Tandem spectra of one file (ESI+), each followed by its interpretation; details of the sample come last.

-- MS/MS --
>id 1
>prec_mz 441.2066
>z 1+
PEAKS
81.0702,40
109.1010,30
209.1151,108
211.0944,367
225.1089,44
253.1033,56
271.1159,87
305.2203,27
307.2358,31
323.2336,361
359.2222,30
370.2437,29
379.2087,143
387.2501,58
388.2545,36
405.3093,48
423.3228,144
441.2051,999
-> By mass alone: 109.1010 C8H13+, 81.0702 C6H9+. It comes off at 6.5 min.

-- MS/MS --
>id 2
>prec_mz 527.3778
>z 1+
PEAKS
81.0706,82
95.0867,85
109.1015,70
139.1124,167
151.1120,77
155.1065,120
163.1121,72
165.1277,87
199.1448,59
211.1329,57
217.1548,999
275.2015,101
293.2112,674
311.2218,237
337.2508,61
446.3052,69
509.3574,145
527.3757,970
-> By mass alone: 139.1124 C9H15O+, 109.1015 C8H13+, 95.0867 C7H11+, 81.0706 C6H9+. It comes off at 6.9 min.

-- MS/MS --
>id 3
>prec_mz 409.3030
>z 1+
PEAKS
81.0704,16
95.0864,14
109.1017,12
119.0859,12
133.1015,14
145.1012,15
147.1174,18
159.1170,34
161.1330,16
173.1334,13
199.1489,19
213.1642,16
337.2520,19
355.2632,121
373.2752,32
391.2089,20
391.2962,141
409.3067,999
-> By mass alone: 161.1330 C12H17+, 159.1170 C12H15+, 147.1174 C11H15+, 145.1012 C11H13+, 81.0704 C6H9+. It comes off at 6.9 min.

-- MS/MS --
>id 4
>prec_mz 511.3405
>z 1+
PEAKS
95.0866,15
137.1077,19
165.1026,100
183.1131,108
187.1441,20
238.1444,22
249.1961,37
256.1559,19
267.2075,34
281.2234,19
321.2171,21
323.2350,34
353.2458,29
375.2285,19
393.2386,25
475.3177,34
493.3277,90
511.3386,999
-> Ion formula probably C27H47N2O7+. This scan alone may not settle the call. Confidence 0.56. It comes off at 6.4 min.

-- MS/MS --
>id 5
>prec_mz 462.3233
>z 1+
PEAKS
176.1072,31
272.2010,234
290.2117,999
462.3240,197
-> Ion formula probably C27H44NO5+. Confidence 0.60. It comes off at 7.3 min.

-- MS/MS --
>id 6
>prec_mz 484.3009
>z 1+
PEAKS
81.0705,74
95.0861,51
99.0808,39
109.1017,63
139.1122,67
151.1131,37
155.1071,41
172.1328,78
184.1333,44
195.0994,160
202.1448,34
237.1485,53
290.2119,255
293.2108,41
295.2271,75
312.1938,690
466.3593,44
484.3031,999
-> By mass alone: 151.1131 C10H15O+, 109.1017 C8H13+, 99.0808 C6H11O+, 95.0861 C7H11+, 81.0705 C6H9+. It comes off at 7.7 min.

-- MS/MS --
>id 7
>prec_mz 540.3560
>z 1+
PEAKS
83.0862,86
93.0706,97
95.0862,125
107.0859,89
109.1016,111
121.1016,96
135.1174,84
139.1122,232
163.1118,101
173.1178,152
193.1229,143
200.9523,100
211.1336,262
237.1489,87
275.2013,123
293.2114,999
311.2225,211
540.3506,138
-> Ranked ion formulas (unconfirmed): C29H50NO8+ 0.22. By mass alone: 121.1016 C9H13+, 109.1016 C8H13+, 107.0859 C8H11+, 95.0862 C7H11+, 93.0706 C7H9+. It comes off at 8.2 min.

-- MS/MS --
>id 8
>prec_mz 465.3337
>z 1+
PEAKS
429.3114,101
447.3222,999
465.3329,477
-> Ranked ion formulas (unconfirmed): C26H45N2O5+ 0.60. Top candidate: [M+H]+ of C26H44N2O5. It comes off at 6.7 min.

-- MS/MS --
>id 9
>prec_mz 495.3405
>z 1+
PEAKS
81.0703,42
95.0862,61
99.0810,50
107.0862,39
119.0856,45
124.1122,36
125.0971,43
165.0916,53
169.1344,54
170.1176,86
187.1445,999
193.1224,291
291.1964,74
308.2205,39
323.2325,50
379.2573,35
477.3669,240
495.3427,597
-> By mass alone: 169.1344 C9H17N2O+, 95.0862 C7H11+. It comes off at 7.3 min.

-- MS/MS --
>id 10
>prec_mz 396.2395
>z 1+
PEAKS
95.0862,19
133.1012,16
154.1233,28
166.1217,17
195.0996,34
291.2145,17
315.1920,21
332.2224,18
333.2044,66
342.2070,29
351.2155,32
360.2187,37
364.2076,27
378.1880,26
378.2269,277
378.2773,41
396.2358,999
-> Ranked ion formulas (unconfirmed): C21H34NO6+ 0.89. Top candidate: [M+H]+ of C21H33NO6. Precursor loses 2 H2O to 360.2187. By mass alone: 154.1233 C9H16NO+, 133.1012 C10H13+, 95.0862 C7H11+. It comes off at 6.4 min.

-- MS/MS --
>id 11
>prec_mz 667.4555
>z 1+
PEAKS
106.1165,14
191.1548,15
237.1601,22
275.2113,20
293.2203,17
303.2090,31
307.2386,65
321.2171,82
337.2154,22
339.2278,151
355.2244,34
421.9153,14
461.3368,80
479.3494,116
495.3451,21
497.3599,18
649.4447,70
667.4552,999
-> Ranked ion formulas (unconfirmed): C36H63N2O9+ 0.33. Precursor loses H2O to 649.4447. It comes off at 7.5 min.

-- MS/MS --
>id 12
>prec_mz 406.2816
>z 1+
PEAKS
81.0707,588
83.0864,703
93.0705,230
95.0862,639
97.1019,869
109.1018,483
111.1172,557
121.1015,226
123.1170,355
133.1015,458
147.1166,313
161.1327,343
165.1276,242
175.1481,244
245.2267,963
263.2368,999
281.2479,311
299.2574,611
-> Ranked ion formulas (unconfirmed): C20H40NO7+ 0.41. By mass alone: 111.1172 C8H15+, 97.1019 C7H13+, 95.0862 C7H11+, 83.0864 C6H11+, 81.0707 C6H9+. It comes off at 8.3 min.

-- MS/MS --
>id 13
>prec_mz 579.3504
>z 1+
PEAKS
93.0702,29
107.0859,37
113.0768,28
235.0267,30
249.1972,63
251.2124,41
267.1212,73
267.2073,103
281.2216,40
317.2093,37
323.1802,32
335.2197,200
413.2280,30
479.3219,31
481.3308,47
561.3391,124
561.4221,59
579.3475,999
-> By mass alone: 107.0859 C8H11+, 93.0702 C7H9+. It comes off at 8.3 min.

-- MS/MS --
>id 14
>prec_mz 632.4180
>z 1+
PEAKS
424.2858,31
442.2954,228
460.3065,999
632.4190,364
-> Ranked ion formulas (unconfirmed): C33H62NO8S+ 0.22. It comes off at 8.4 min.

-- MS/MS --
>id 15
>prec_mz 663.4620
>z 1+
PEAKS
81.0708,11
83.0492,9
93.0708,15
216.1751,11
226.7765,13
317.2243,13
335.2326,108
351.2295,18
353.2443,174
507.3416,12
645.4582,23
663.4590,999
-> By mass alone: 93.0708 C7H9+, 81.0708 C6H9+. It comes off at 8.3 min.

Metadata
Sample origin: Mus musculus
MS platform: Q Exactive
Study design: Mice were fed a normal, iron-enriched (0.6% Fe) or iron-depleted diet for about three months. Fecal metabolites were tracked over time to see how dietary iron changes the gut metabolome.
Extract: methanol-water (4:1)
Method: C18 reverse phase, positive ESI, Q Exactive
Time: day 75
Treatment: iron-enriched diet (0.6% Fe)
Material: feces
Health: healthy
Title: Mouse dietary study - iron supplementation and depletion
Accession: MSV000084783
